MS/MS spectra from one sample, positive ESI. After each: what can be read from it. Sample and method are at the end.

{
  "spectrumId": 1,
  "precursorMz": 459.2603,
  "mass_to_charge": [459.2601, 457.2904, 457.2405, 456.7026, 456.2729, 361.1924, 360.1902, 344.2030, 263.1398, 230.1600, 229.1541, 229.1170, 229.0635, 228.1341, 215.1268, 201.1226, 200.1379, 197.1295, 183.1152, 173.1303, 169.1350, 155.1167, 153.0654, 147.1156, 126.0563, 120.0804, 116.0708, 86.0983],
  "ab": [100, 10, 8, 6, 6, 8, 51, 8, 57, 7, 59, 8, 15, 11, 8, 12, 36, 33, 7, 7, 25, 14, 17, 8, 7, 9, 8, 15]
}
Ion C24H35N4O5+, likely [M+H]+ of C24H34N4O5; structure open. (p = 0.75). It comes off at 3.0 min.
Fragment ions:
116.0708 C5H10NO2+
120.0804 C8H10N+
153.0654 C7H9N2O2+
197.1295 C10H17N2O2+
201.1226 C9H17N2O3+
228.1341 C10H18N3O3+
229.1541 C11H21N2O3+
263.1398 C14H19N2O3+ (loss of C10H16N2O2)
459.2601 C24H35N4O5+ precursor

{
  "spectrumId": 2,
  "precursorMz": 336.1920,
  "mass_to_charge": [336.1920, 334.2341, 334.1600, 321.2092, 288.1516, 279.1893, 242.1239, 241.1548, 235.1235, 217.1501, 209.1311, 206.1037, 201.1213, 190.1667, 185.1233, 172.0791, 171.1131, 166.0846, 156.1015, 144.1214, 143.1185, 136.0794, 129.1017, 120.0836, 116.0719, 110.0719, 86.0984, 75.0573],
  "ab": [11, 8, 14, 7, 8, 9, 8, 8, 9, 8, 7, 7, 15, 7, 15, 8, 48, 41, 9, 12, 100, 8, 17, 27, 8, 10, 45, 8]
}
Ion C17H26N3O4+, likely [M+H]+ of C17H25N3O4; structure open. (p = 0.87). It comes off at 3.0 min.
Ranked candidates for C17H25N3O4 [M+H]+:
Gly-Leu-Phe, CC(C)CC(NC(=O)CN)C(=O)NC(Cc1ccccc1)C(=O)O (0.35)
Leu-Gly-Phe, CC(C)CC(N)C(=O)NCC(=O)NC(Cc1ccccc1)C(=O)O (0.15)
Gly-Ile-Phe, CCC(C)C(NC(=O)CN)C(=O)NC(Cc1ccccc1)C(=O)O (0.11)
Ala-Val-Phe, CC(N)C(=O)NC(C(=O)NC(Cc1ccccc1)C(=O)O)C(C)C (0.03)
not listed (0.36)
Fragment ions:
110.0719 C5H8N3+
129.1017 C6H13N2O+
143.1185 C7H15N2O+ (loss of C10H11NO3)
156.1015 C8H14NO2+ (loss of C9H12N2O2)
171.1131 C8H15N2O2+ (loss of C9H11NO2)
235.1235 C16H15N2+ (loss of CH11NO4)
241.1548 C12H21N2O3+ (loss of C5H5NO)
336.1920 C17H26N3O4+ precursor

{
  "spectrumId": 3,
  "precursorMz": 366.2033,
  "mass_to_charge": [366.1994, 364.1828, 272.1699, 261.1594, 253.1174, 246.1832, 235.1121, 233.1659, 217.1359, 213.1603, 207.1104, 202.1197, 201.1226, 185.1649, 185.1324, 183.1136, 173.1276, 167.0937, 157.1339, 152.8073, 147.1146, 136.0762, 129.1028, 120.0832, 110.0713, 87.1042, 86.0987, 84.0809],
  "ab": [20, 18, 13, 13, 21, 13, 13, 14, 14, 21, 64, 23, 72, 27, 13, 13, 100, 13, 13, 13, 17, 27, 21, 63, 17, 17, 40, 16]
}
Ion C18H28N3O5+, likely [M+H]+ of C18H27N3O5; structure open. A better scan would help confirm this. (p = 0.73). It comes off at 3.0 min.
Ranked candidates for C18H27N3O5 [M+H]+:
Leu-Ser-Phe, CC(C)CC(N)C(=O)NC(CO)C(=O)NC(Cc1ccccc1)C(=O)O (0.12)
Ser-Leu-Phe, CC(C)CC(NC(=O)C(N)CO)C(=O)NC(Cc1ccccc1)C(=O)O (0.10)
Ser-Ile-Phe, CCC(C)C(NC(=O)C(N)CO)C(=O)NC(Cc1ccccc1)C(=O)O (0.09)
Thr-Val-Phe, CC(C)C(NC(=O)C(N)C(C)O)C(=O)NC(Cc1ccccc1)C(=O)O (0.04)
CC(C)CC(NC(=O)C(O)CN)C(=O)NC(Cc1ccccc1)C(=O)O (0.04)
not listed (0.61)
Fragment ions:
84.0809 C5H10N+
110.0713 C5H8N3+
129.1028 C6H13N2O+
136.0762 C8H10NO+
157.1339 C8H17N2O+
167.0937 C9H13NO2+•
183.1136 C9H15N2O2+ (loss of C9H13NO3)
185.1324 C14H17+ (loss of C4H11N3O5)
185.1649 C10H21N2O+ (loss of C8H7NO4)
201.1226 C9H17N2O3+ (loss of C9H11NO2)
213.1603 C11H21N2O2+ (loss of C7H7NO3)
233.1659 C14H21N2O+ (loss of C4H7NO4)
235.1121 C17H15O+ (loss of CH13N3O4)
253.1174 C12H17N2O4+ (loss of C6H11NO)
261.1594 C15H21N2O2+ (loss of C3H7NO3)
366.1994 C18H28N3O5+ precursor

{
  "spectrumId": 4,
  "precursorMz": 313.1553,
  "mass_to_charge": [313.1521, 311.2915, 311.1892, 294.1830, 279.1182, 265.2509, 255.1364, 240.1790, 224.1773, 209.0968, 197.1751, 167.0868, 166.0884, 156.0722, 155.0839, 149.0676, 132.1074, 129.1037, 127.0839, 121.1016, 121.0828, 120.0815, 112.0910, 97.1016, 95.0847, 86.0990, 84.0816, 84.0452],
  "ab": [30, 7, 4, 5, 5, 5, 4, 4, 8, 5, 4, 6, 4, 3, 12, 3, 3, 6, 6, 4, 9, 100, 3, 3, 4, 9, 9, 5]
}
Tentatively Phe-Phe, NC(Cc1ccccc1)C(=O)NC(Cc1ccccc1)C(=O)O or a related isomer (C18H20N2O3, [M+H]+). Likely class: Carboxylic acids and derivatives. (p = 0.56). It comes off at 3.0 min.
Ranked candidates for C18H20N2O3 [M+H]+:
Phe-Phe, NC(Cc1ccccc1)C(=O)NC(Cc1ccccc1)C(=O)O (0.56)
not listed (0.44)
Fragment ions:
84.0452 C4H6NO+
84.0816 C5H10N+
95.0847 C7H11+
120.0815 C8H10N+ (loss of C10H11NO3)
209.0968 C15H13O+ (loss of C3H8N2O2)
313.1521 C18H21N2O3+ precursor

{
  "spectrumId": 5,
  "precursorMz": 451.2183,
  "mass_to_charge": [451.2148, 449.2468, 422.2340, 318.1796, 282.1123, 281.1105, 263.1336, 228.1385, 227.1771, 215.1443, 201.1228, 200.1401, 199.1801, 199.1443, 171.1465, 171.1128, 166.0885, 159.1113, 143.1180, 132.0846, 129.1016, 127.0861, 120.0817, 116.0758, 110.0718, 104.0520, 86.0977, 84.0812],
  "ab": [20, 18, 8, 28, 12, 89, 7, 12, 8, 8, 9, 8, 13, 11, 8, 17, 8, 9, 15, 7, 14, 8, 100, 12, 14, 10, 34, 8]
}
Ion formula probably C21H31N4O7+. (p = 0.78). It comes off at 3.0 min.
Fragment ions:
84.0812 C5H10N+
110.0718 C5H8N3+
120.0817 C8H10N+
127.0861 C6H11N2O+
129.1016 C6H13N2O+
143.1180 C7H15N2O+
171.1128 C8H15N2O2+
199.1443 C10H19N2O2+
199.1801 C11H23N2O+
200.1401 C9H18N3O2+
201.1228 C9H17N2O3+
215.1443 C15H19O+
228.1385 C15H18NO+
281.1105 C8H17N4O7+ (loss of C13H14)
451.2148 C21H31N4O7+ precursor

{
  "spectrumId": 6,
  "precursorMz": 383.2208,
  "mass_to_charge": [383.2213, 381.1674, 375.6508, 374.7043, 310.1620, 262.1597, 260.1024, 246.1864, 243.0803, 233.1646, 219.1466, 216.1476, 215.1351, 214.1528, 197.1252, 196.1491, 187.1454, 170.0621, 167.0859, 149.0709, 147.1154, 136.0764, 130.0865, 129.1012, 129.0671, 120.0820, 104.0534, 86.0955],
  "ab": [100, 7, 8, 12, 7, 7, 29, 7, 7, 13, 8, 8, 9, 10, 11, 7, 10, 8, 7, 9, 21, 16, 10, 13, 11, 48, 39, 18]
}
Low-mass fragments fit 136.0764 C8H10NO+, 130.0865 C6H12NO2+. Commonly read as 136.0764 (tyrosine immonium), though other structures fit. It comes off at 3.0 min.

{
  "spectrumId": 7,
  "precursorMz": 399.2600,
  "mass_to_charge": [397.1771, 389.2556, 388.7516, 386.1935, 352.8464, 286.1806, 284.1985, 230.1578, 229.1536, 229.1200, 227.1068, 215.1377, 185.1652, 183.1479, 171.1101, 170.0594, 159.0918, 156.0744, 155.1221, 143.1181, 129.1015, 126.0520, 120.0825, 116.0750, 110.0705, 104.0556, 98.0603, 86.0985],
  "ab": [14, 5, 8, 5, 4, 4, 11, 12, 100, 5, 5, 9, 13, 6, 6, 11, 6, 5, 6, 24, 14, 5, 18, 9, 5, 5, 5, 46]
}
Ion formula C19H35N4O5+; adduct and structure open. A better scan would help confirm this. It comes off at 3.0 min.

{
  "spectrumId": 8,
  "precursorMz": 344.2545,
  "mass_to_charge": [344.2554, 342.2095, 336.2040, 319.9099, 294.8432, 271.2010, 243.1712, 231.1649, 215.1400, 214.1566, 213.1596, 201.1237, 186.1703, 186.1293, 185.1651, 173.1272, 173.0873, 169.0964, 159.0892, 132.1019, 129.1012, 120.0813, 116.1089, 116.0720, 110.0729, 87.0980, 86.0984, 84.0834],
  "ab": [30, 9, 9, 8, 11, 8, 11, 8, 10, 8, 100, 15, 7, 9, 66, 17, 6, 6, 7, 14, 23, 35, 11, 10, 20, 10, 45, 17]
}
Ion C17H34N3O4+, likely [M+H]+ of C17H33N3O4; structure open. A better scan would help confirm this. (p = 0.74). It comes off at 3.1 min.
Ranked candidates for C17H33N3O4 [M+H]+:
Val-Ile-Ile, CCC(C)C(NC(=O)C(NC(=O)C(N)C(C)C)C(C)CC)C(=O)O (0.25)
Val-Ile-Leu, CCC(C)C(NC(=O)C(N)C(C)C)C(=O)NC(CC(C)C)C(=O)O (0.05)
Ile-Val-Ile, CCC(C)C(N)C(=O)NC(C(=O)NC(C(=O)O)C(C)CC)C(C)C (0.03)
Ile-Val-Leu, CCC(C)C(N)C(=O)NC(C(=O)NC(CC(C)C)C(=O)O)C(C)C (0.03)
Leu-Val-Ile, CCC(C)C(NC(=O)C(NC(=O)C(N)CC(C)C)C(C)C)C(=O)O (0.03)
not listed (0.61)
Fragment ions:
120.0813 C8H10N+
132.1019 C6H14NO2+
169.0964 C8H13N2O2+ (loss of C9H21NO2)
185.1651 C10H21N2O+ (loss of C7H13NO3)
201.1237 C9H17N2O3+ (loss of C8H17NO)
213.1596 C11H21N2O2+ (loss of C6H13NO2)
215.1400 C10H19N2O3+ (loss of C7H15NO)
243.1712 C12H23N2O3+ (loss of C5H11NO)
271.2010 C14H27N2O3+ (loss of C3H7NO)
344.2554 C17H34N3O4+ precursor

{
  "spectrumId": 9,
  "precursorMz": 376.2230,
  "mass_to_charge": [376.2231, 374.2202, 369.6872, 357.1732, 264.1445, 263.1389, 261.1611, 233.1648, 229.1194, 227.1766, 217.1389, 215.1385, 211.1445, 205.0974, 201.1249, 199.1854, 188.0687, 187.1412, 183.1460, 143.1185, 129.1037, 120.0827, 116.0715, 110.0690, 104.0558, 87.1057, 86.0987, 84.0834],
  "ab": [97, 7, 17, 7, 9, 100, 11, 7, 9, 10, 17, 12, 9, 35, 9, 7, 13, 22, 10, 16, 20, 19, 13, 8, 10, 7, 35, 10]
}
Ion C20H30N3O4+, likely [M+H]+ of C20H29N3O4; structure open. Likely class: Carboxylic acids and derivatives. (p = 0.81). It comes off at 3.1 min.
Ranked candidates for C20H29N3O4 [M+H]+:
Ile-Phe-Pro, CCC(C)C(N)C(=O)NC(Cc1ccccc1)C(=O)N1CCCC1C(=O)O (0.21)
Leu-Phe-Pro, CC(C)CC(N)C(=O)NC(Cc1ccccc1)C(=O)N1CCCC1C(=O)O (0.13)
Leu-Pro-Phe, CC(C)CC(N)C(=O)N1CCCC1C(=O)NC(Cc1ccccc1)C(=O)O (0.10)
Ile-Pro-Phe, CCC(C)C(N)C(=O)N1CCCC1C(=O)NC(Cc1ccccc1)C(=O)O (0.08)
Phe-Ile-Pro, CCC(C)C(NC(=O)C(N)Cc1ccccc1)C(=O)N1CCCC1C(=O)O (0.04)
not listed (0.44)
Fragment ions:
116.0715 C5H10NO2+
143.1185 C7H15N2O+
205.0974 C11H13N2O2+ (loss of C9H17NO2)
211.1445 C11H19N2O2+ (loss of C9H11NO2)
215.1385 C10H19N2O3+ (loss of C10H11NO)
227.1766 C12H23N2O2+ (loss of C8H7NO2)
229.1194 C10H17N2O4+ (loss of C10H13N)
233.1648 C14H21N2O+ (loss of C6H9NO3)
261.1611 C15H21N2O2+ (loss of C5H9NO2)
263.1389 C14H19N2O3+ (loss of C6H11NO)

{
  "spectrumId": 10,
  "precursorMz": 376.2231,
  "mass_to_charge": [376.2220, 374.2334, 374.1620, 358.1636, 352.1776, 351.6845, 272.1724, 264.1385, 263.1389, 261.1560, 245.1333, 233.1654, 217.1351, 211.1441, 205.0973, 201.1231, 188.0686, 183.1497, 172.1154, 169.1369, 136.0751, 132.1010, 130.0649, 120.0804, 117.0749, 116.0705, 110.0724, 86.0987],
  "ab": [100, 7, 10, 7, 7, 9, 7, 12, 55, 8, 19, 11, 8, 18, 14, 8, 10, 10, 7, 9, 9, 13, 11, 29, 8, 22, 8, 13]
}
Ion formula probably C20H30N3O4+. (p = 0.55). It comes off at 3.1 min.
Ranked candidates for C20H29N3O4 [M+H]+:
Ile-Phe-Pro, CCC(C)C(N)C(=O)NC(Cc1ccccc1)C(=O)N1CCCC1C(=O)O (0.15)
Leu-Phe-Pro, CC(C)CC(N)C(=O)NC(Cc1ccccc1)C(=O)N1CCCC1C(=O)O (0.11)
Leu-Pro-Phe, CC(C)CC(N)C(=O)N1CCCC1C(=O)NC(Cc1ccccc1)C(=O)O (0.05)
not listed (0.69)
Fragment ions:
116.0705 C5H10NO2+
120.0804 C8H10N+
130.0649 C9H8N+
136.0751 C8H10NO+
183.1497 C10H19N2O+ (loss of C10H11NO3)
201.1231 C9H17N2O3+ (loss of C11H13NO)
205.0973 C11H13N2O2+ (loss of C9H17NO2)
211.1441 C11H19N2O2+ (loss of C9H11NO2)
233.1654 C14H21N2O+ (loss of C6H9NO3)
245.1333 C19H17+ (loss of CH13N3O4)
263.1389 C14H19N2O3+ (loss of C6H11NO)
264.1385 C18H18NO+ (loss of C2H12N2O3)
376.2220 C20H30N3O4+ precursor

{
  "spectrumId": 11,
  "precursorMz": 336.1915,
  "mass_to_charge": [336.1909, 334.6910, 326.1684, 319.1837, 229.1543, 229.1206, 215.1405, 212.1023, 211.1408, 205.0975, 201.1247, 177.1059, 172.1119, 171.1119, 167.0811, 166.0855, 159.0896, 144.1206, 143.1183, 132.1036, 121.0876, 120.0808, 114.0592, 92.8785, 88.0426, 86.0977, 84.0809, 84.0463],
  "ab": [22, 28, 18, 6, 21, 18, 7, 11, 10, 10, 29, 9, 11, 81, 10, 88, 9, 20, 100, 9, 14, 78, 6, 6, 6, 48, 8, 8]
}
Ion C17H26N3O4+, likely [M+H]+ of C17H25N3O4; structure open. A better scan would help confirm this. (p = 0.75). It comes off at 3.1 min.
Ranked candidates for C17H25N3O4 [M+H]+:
Gly-Leu-Phe, CC(C)CC(NC(=O)CN)C(=O)NC(Cc1ccccc1)C(=O)O (0.26)
Leu-Gly-Phe, CC(C)CC(N)C(=O)NCC(=O)NC(Cc1ccccc1)C(=O)O (0.10)
Ala-Val-Phe, CC(N)C(=O)NC(C(=O)NC(Cc1ccccc1)C(=O)O)C(C)C (0.08)
Gly-Ile-Phe, CCC(C)C(NC(=O)CN)C(=O)NC(Cc1ccccc1)C(=O)O (0.07)
Ile-Gly-Phe, CCC(C)C(N)C(=O)NCC(=O)NC(Cc1ccccc1)C(=O)O (0.03)
not listed (0.46)
Fragment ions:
84.0809 C5H10N+
120.0808 C8H10N+
143.1183 C7H15N2O+ (loss of C10H11NO3)
166.0855 C9H12NO2+ (loss of C8H14N2O2)
167.0811 C8H11N2O2+ (loss of C9H15NO2)
172.1119 C12H14N+ (loss of C5H12N2O4)
205.0975 C11H13N2O2+ (loss of C6H13NO2)
212.1023 C9H14N3O3+ (loss of C8H12O)
229.1206 C13H15N3O+•
229.1543 C11H21N2O3+ (loss of C6H5NO)
336.1909 C17H26N3O4+ precursor

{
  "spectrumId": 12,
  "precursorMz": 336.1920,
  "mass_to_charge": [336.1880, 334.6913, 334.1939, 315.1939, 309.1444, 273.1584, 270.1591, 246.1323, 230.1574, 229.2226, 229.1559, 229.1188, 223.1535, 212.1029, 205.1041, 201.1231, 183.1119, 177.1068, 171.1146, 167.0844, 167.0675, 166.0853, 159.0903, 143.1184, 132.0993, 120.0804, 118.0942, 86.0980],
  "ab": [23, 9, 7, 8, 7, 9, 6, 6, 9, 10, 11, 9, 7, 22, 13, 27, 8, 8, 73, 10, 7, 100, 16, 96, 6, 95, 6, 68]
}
Ion formula C17H26N3O4+; adduct and structure open. A better scan would help confirm this. It comes off at 3.1 min.

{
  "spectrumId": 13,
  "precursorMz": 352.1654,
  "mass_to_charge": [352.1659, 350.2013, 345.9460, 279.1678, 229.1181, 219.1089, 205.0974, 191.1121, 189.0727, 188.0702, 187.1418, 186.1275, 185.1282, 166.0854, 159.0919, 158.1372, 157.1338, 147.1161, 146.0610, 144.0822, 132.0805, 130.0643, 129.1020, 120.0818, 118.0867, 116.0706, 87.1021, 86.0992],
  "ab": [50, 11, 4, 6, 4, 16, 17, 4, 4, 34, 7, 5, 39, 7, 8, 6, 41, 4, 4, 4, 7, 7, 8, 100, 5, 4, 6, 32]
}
Tentatively Trp-Phe, NC(Cc1c[nH]c2ccccc12)C(=O)NC(Cc1ccccc1)C(=O)O or a related isomer (C20H21N3O3, [M+H]+). A better scan would help confirm this. (p = 0.52). It comes off at 3.1 min.
Ranked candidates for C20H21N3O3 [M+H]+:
Trp-Phe, NC(Cc1c[nH]c2ccccc12)C(=O)NC(Cc1ccccc1)C(=O)O (0.13)
H-phe-trp-oh, NC(Cc1ccccc1)C(=O)NC(Cc1c[nH]c2ccccc12)C(=O)O (0.10)
not listed (0.77)
Fragment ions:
118.0867 C5H12NO2+
120.0818 C8H10N+
129.1020 C6H13N2O+
130.0643 C9H8N+
132.0805 C9H10N+
159.0919 C10H11N2+ (loss of C10H11NO3)
166.0854 C9H12NO2+ (loss of C11H10N2O)
186.1275 C13H16N+ (loss of C7H6N2O3)
188.0702 C11H10NO2+ (loss of C9H12N2O)
205.0974 C11H13N2O2+ (loss of C9H9NO)
352.1659 C20H22N3O3+ precursor

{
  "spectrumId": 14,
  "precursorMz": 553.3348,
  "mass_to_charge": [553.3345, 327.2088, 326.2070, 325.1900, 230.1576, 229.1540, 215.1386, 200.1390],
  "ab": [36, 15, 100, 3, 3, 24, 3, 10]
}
Tentatively CCC(C)C(NC(=O)C(N)CC(N)=O)C(=O)N1CCCC1C(=O)N1CCCC1C(=O)NC(CC(C)C)C(=O)O or a related isomer (C26H44N6O7, [M+H]+). Likely class: Polypeptides. (p = 0.52). It comes off at 3.1 min.
Ranked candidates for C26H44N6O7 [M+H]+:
CCC(C)C(NC(=O)C(N)CC(N)=O)C(=O)N1CCCC1C(=O)N1CCCC1C(=O)NC(CC(C)C)C(=O)O (0.30)
CCC(C)C(NC(=O)C1CCCN1C(=O)C1CCCN1C(=O)C(NC(=O)C(N)CC(N)=O)C(C)CC)C(=O)O (in silico) (0.10)
not listed (0.60)
Fragment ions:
200.1390 C9H18N3O2+
229.1540 C11H21N2O3+
326.2070 C16H28N3O4+
553.3345 C26H45N6O7+ precursor

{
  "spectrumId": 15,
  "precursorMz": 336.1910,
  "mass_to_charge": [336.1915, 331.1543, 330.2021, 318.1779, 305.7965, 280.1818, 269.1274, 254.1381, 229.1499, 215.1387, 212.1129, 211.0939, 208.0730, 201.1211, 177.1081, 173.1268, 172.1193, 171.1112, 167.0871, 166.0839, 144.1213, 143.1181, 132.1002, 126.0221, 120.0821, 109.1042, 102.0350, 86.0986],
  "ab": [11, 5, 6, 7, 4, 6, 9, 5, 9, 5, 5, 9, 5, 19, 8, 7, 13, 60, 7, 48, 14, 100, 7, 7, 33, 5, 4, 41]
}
Ion formula C17H26N3O4+; adduct and structure open. A better scan would help confirm this. It comes off at 3.1 min.

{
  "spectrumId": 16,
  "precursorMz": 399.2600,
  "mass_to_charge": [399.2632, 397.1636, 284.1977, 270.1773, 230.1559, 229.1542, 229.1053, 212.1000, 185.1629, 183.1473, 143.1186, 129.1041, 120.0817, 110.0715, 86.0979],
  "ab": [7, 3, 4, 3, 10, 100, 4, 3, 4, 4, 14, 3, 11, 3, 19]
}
Ion C19H35N4O5+, likely [M+H]+ of C19H34N4O5; structure open. A better scan would help confirm this. (p = 0.92). It comes off at 3.1 min.
Ranked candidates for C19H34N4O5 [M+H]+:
CCC(C)C(NC(=O)C1CCCN1C(=O)C(NC(=O)C(C)N)C(C)C)C(=O)O (0.11)
not listed (0.89)
Fragment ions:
120.0817 C8H10N+
143.1186 C7H15N2O+
229.1542 C11H21N2O3+ (loss of C8H14N2O2)
399.2632 C19H35N4O5+ precursor

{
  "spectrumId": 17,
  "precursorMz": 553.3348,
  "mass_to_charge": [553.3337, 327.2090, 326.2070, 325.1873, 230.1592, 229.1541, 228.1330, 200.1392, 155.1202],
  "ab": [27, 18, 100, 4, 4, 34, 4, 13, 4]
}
Tentatively CCC(C)C(NC(=O)C(N)CC(N)=O)C(=O)N1CCCC1C(=O)N1CCCC1C(=O)NC(CC(C)C)C(=O)O or a related isomer (C26H44N6O7, [M+H]+). Likely class: Polypeptides. (p = 0.52). It comes off at 3.2 min.
Ranked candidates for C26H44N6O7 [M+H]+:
CCC(C)C(NC(=O)C(N)CC(N)=O)C(=O)N1CCCC1C(=O)N1CCCC1C(=O)NC(CC(C)C)C(=O)O (0.30)
CCC(C)C(NC(=O)C1CCCN1C(=O)C1CCCN1C(=O)C(NC(=O)C(N)CC(N)=O)C(C)CC)C(=O)O (in silico) (0.10)
not listed (0.60)
Fragment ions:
200.1392 C9H18N3O2+
229.1541 C11H21N2O3+
326.2070 C16H28N3O4+
553.3337 C26H45N6O7+ precursor

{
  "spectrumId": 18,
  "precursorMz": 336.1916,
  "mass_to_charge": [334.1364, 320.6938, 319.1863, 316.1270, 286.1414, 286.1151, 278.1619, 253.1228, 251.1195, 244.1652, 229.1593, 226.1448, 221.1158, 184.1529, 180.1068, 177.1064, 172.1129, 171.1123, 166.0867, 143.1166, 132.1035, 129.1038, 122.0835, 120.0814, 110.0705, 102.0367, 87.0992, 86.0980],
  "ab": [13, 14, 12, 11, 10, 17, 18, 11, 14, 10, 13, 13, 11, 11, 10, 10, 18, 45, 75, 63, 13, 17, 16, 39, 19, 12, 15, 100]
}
Ion formula probably C17H26N3O4+. It comes off at 3.2 min.

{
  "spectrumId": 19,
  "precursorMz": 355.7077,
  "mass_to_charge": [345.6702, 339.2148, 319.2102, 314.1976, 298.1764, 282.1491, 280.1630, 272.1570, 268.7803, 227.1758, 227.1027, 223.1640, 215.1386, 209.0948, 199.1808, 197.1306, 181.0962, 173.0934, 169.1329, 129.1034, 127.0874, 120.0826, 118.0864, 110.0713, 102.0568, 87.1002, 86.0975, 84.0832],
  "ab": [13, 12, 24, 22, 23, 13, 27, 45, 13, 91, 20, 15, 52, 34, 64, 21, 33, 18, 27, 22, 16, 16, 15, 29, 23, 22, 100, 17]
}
Low-mass fragments fit 127.0874 C6H11N2O+, 118.0864 C5H12NO2+, 110.0713 C5H8N3+. Commonly read as 110.0713 (histidine immonium), though other structures fit. It comes off at 3.2 min.

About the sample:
Source: Mus musculus
Acquired on: maXis
Preparation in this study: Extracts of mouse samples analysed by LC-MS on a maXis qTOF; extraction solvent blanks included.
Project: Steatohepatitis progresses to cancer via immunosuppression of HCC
Tags: HCC, NAFLD, NASH
